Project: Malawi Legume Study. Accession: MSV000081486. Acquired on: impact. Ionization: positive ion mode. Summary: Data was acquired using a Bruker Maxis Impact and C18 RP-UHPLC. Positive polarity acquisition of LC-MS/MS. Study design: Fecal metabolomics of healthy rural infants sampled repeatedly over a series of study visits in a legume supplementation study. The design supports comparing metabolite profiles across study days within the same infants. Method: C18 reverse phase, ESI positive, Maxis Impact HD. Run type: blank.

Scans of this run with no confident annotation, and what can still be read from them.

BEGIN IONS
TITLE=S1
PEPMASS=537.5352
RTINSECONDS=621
90.980 11
132.989 5
147.013 5
184.889 6
200.897 4
226.955 4
230.914 4
239.217 4
263.962 4
265.100 4
271.747 3
273.150 4
281.295 17 C18H37N2+
282.207 3
282.243 11 C17H32NO2+
282.280 100 C18H36NO+
282.333 5
283.282 30
284.281 3
299.303 26
300.308 9
300.984 3
331.938 6
367.968 4
368.998 5
371.157 4
381.806 4
401.020 5
448.870 4
470.384 6
473.236 4
494.978 4
496.992 4
535.324 5
535.371 5
537.537 50 C34H69N2O2+ (precursor)
END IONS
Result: Likely formula C34H68N2O2 ([M+H]+, ion C34H69N2O2+). Likely class: Fatty Acyls.
Chance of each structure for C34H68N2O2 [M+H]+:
- 0.20 N-[2-(hexadecanoylamino)ethyl]hexadecanamide, CCCCCCCCCCCCCCCC(=O)NCCNC(=O)CCCCCCCCCCCCCCC
- 0.80 something else

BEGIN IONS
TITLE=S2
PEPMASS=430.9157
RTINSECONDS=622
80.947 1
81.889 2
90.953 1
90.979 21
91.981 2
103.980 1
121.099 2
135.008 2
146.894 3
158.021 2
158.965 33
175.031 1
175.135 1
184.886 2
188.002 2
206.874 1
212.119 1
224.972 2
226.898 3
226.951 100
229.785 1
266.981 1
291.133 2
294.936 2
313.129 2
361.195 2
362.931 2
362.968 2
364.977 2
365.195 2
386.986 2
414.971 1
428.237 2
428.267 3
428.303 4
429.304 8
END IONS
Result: Reads as inorganic or metal-containing ion.

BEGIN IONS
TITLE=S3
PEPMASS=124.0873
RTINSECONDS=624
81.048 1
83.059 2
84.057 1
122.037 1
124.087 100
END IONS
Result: Tentative composition C6H10N3+.

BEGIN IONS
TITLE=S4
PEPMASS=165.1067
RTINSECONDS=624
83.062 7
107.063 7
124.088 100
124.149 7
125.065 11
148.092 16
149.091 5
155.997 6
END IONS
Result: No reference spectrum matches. No formula scored well.

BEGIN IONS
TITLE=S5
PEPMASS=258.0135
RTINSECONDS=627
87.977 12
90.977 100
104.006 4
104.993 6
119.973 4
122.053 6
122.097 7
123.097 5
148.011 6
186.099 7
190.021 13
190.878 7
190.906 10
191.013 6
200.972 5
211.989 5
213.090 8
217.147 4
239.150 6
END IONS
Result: Reads as inorganic or metal-containing ion.

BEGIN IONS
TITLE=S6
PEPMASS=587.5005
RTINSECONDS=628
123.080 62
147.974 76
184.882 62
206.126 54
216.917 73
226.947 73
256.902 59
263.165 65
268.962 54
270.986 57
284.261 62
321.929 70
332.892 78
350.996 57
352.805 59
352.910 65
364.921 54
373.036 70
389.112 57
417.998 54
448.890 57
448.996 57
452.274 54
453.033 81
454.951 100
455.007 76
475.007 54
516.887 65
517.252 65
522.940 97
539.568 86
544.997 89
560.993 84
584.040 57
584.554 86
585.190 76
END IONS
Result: Tentative composition C36H68NaO4+. Another ion of the same compound would help confirm this.

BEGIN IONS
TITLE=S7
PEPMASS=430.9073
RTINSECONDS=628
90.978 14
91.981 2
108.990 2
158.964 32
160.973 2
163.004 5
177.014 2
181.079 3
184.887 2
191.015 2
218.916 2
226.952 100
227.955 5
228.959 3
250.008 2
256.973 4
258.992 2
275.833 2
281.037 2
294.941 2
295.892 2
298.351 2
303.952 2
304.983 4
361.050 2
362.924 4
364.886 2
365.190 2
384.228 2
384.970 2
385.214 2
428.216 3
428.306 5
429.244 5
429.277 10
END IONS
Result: Reads as inorganic or metal-containing ion.
